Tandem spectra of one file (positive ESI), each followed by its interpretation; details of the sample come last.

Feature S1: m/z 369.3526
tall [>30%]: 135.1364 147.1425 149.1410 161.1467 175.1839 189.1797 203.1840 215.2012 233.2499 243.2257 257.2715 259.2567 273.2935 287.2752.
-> Composition C27H45+; not identified further. A better scan would help confirm this. Some main peaks are unassigned, so the spectrum may be mixed. It comes off at 1743 s.

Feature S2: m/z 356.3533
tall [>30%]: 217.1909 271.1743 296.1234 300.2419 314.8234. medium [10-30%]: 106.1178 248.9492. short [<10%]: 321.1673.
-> Composition C22H46NO2+; not identified further. Some main peaks are unassigned, so the spectrum may be mixed. It comes off at 1742 s.

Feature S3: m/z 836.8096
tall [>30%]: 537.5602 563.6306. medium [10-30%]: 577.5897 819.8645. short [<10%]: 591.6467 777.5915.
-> Composition C53H106NO5+; not identified further. A better scan would help confirm this. It comes off at 1738 s.

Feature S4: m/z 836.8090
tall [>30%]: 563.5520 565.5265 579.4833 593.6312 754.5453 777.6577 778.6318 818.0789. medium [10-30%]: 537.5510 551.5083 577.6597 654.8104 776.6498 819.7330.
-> Tentative composition C53H106NO5+. It comes off at 1761 s.

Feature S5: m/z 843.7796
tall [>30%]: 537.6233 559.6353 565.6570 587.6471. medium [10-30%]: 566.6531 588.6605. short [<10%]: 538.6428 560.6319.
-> Tentative composition C53H104NaO5+. This ion alone may not settle the call. It comes off at 1769 s.

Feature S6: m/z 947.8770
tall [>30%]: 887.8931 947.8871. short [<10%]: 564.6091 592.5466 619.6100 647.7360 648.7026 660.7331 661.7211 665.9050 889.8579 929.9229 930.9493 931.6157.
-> Tentative composition C59H115N2O6+. This ion alone may not settle the call. It comes off at 1749 s.
Peak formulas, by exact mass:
  m/z 564.6091 C38H78NO+
  m/z 648.7026 C44H90NO+
  m/z 947.8871 C59H115N2O6+ (precursor)

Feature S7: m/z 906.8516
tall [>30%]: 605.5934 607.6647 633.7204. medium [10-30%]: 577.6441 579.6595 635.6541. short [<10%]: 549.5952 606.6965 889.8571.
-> Tentative composition C57H112NO6+. It comes off at 1757 s.

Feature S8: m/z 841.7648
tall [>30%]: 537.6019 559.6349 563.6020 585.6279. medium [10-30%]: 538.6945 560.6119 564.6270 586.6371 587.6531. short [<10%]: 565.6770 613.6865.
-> Tentative composition C53H102NaO5+. This ion alone may not settle the call. It comes off at 1738 s.

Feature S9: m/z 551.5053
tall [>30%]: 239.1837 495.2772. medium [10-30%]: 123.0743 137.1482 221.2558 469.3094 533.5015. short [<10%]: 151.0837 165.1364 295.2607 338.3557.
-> Tentative composition C35H67O4+. A better scan would help confirm this. It comes off at 1734 s.

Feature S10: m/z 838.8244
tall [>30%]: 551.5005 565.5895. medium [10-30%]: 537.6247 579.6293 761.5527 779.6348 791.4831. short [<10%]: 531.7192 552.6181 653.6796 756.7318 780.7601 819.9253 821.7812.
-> Tentative composition C53H108NO5+. It comes off at 1768 s.

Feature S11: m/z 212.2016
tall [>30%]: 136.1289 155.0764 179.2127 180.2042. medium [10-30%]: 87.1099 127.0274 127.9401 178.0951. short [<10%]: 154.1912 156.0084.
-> Tentative composition C13H26NO+. Some main peaks are unassigned, so the spectrum may be mixed. It comes off at 1753 s.

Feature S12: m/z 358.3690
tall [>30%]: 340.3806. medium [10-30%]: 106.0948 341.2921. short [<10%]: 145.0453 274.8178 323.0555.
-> Tentative composition C22H48NO2+. A better scan would help confirm this. It comes off at 1753 s.

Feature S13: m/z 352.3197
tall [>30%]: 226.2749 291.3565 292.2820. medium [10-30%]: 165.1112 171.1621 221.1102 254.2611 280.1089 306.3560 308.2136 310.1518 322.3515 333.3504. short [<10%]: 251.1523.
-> Tentative composition C20H43NNaO2+. This ion alone may not settle the call. Some main peaks are unassigned, so the spectrum may be mixed. It comes off at 1759 s.

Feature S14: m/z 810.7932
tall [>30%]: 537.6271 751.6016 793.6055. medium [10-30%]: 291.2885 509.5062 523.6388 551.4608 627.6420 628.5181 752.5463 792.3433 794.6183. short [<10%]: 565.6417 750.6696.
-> Tentative composition C51H104NO5+. A better scan would help confirm this. Some main peaks are unassigned, so the spectrum may be mixed. It comes off at 1740 s.

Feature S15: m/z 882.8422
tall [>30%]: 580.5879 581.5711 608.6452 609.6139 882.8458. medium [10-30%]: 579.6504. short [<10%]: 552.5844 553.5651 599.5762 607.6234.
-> Tentative composition C55H110NO6+. What was isolated is the M+2 isotope of that ion. It comes off at 1752 s.

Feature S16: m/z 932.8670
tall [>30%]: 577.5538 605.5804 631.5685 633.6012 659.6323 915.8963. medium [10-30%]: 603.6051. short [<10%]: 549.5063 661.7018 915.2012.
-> Tentative composition C59H114NO6+. It comes off at 1745 s.

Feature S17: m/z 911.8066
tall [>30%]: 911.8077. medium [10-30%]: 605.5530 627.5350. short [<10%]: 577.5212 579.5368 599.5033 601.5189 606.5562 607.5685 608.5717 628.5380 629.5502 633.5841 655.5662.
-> Likely formula C57H108O6 ([M+Na]+, ion C57H108NaO6+). It comes off at 1746 s.
Peak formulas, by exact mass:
  m/z 577.5212 C37H69O4+
  m/z 579.5368 C37H71O4+
  m/z 599.5033 C37H68NaO4+
  m/z 601.5189 C37H70NaO4+
  m/z 605.5530 C39H73O4+
  m/z 607.5685 C39H75O4+
  m/z 627.5350 C39H72NaO4+
  m/z 629.5502 C39H74NaO4+
  m/z 633.5841 C41H77O4+
  m/z 655.5662 C41H76NaO4+
  m/z 911.8077 C57H108NaO6+ (precursor)

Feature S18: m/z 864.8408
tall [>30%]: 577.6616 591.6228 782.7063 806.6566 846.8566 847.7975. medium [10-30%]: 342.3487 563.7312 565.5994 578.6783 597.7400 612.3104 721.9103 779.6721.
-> Tentative composition C55H110NO5+. A better scan would help confirm this. It comes off at 1765 s.

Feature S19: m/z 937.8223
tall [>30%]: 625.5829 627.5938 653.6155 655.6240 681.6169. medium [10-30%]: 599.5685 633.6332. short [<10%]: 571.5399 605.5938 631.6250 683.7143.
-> Composition C59H110NaO6+; not identified further. A better scan would help confirm this. It comes off at 1747 s.

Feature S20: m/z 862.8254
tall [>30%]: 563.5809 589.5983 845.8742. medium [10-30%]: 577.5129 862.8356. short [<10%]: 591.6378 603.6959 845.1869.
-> Tentative composition C55H108NO5+. A better scan would help confirm this. It comes off at 1736 s.

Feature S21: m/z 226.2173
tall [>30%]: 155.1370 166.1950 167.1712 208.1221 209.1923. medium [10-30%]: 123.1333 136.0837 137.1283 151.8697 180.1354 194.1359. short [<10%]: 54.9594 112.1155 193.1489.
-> Tentative composition C14H28NO+. A better scan would help confirm this. Some main peaks are unassigned, so the spectrum may be mixed. It comes off at 1763 s.

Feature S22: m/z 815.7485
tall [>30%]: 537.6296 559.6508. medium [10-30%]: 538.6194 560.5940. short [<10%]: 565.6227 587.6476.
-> Tentative composition C51H100NaO5+. This ion alone may not settle the call. It comes off at 1741 s.

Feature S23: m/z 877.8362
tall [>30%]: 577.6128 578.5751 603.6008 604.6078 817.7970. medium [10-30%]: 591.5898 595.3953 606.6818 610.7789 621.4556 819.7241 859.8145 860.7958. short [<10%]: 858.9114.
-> Tentative composition C55H109N2O5+. A better scan would help confirm this. It comes off at 1739 s.

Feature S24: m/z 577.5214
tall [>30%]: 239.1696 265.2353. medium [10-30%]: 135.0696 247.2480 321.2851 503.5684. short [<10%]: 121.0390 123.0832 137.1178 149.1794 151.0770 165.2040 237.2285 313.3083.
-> Tentative composition C37H69O4+. A better scan would help confirm this. Some main peaks are unassigned, so the spectrum may be mixed. It comes off at 1732 s.

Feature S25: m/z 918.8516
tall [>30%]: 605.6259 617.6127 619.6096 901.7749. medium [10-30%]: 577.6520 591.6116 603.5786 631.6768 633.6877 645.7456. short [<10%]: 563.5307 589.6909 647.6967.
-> Tentative composition C58H112NO6+. It comes off at 1737 s.

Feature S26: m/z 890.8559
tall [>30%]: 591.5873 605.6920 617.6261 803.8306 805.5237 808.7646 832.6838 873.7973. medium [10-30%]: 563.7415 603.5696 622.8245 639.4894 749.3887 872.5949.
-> Tentative composition C57H112NO5+. It comes off at 1764 s.

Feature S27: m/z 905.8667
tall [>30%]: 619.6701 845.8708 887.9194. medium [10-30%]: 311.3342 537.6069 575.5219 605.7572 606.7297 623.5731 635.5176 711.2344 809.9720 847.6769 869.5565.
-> Tentative composition C57H113N2O5+. This ion alone may not settle the call. It comes off at 1768 s.

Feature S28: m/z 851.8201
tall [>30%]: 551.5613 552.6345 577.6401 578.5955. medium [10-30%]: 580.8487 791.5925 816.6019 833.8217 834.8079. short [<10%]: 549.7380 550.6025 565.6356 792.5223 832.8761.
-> Tentative composition C53H107N2O5+. A better scan would help confirm this. It comes off at 1743 s.

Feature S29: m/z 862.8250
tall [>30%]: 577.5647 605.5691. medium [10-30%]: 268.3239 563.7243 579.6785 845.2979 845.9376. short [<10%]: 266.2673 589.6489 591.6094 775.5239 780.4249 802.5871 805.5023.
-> Tentative composition C55H108NO5+. A better scan would help confirm this. It comes off at 1758 s.

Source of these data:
Species: Homo sapiens
Acquired on: LTQ Orbitrap Velos
Study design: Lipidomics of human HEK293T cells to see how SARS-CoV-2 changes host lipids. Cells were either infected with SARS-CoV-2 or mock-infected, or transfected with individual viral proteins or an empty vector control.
Treatment: viral protein NSP5 C145A mutant plasmid
Material: cells
Strain: HEK293T
Time: 48 h
Project: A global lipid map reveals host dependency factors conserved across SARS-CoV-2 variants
